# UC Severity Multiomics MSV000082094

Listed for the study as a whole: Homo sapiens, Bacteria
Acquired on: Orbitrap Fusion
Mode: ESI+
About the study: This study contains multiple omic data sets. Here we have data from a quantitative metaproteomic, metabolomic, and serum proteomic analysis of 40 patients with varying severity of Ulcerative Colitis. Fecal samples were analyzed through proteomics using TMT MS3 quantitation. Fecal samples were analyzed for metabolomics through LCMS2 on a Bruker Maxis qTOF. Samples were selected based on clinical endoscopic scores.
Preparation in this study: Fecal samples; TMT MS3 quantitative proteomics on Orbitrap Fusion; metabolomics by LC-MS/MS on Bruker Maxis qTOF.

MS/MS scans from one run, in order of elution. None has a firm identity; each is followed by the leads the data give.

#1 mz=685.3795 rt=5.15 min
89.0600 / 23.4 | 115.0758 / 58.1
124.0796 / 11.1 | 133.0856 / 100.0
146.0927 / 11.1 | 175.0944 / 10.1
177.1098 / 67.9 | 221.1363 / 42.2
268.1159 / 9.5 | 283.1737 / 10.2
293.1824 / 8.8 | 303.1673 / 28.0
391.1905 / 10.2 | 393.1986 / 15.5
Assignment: Fragments with one fitting formula: 115.0758 C6H11O2+, 89.0600 C4H9O2+. Possible markers: 89.0600 (polyethylene glycol unit).

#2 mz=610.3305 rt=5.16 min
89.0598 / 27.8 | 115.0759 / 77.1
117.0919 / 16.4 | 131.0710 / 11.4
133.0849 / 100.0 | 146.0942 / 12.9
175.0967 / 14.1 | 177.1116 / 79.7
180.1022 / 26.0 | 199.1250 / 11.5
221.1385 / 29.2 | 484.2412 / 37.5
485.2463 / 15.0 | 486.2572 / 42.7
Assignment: Formula candidates: C28H53NO11P+, score 0.09. Fragments with one fitting formula: 117.0919 C6H13O2+, 115.0759 C6H11O2+, 89.0598 C4H9O2+. Possible markers: 89.0598 (polyethylene glycol unit).

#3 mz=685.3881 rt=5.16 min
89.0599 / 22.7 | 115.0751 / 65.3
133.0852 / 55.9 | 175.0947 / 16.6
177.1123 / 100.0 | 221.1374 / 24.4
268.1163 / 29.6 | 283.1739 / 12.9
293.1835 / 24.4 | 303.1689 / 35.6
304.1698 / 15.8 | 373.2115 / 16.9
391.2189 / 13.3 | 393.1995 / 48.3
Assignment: Fragments with one fitting formula: 89.0599 C4H9O2+. Possible markers: 89.0599 (polyethylene glycol unit).

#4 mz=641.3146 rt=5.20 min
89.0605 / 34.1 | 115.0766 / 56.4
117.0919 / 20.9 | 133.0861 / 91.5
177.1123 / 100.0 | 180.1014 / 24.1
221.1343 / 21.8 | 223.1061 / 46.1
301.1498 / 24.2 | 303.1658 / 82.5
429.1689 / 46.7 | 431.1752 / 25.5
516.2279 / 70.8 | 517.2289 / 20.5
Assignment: Fragments with one fitting formula: 117.0919 C6H13O2+, 89.0605 C4H9O2+. Possible markers: 89.0605 (polyethylene glycol unit).

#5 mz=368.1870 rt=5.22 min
86.0058 / 25.9 C3H4NS+ | 91.0570 / 12.7 C4H11S+
93.0666 / 9.7 | 97.0095 / 9.7 C5H5S+
105.0707 / 16.3 C8H9+ | 119.0822 / 14.2
131.0826 / 14.7 | 132.0102 / 100.0 C4H6NO2S+
132.0865 / 9.2 | 142.0315 / 13.7 C6H8NOS+
160.0423 / 12.0 C6H10NO2S+ | 180.1028 / 9.9
219.1180 / 12.3 C14H19S+ | 262.1571 / 15.9 C19H20N+
Assignment: Best ion formula, uncertain: C19H30NO4S+.

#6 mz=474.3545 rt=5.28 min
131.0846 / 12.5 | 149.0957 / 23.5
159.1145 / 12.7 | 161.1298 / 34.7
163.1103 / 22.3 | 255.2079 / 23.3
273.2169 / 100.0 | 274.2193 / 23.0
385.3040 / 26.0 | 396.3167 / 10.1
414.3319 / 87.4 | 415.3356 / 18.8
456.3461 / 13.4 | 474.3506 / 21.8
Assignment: Neutral losses: H2O to 456.3461, C2H4O2 to 414.3319.

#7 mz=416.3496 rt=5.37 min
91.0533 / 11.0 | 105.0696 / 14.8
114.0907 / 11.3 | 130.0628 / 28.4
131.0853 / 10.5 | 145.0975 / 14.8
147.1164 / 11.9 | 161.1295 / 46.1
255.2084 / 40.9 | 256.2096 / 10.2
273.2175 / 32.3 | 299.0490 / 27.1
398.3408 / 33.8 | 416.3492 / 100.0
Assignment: The ion is C27H46NO2+.

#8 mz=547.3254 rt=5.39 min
133.0869 / 5.1 | 177.1136 / 4.7
255.1471 / 41.0 C16H19N2O+ | 256.1501 / 8.5
362.2161 / 5.3 | 422.2393 / 100.0 C25H32N3O3+
423.2424 / 35.8 | 424.2474 / 5.4
547.3240 / 9.7 C32H43N4O4+ precursor
Assignment: Ion C32H43N4O4+, likely [M+H]+ of C32H42N4O4; structure open. Class: Tetrapyrroles and derivatives.
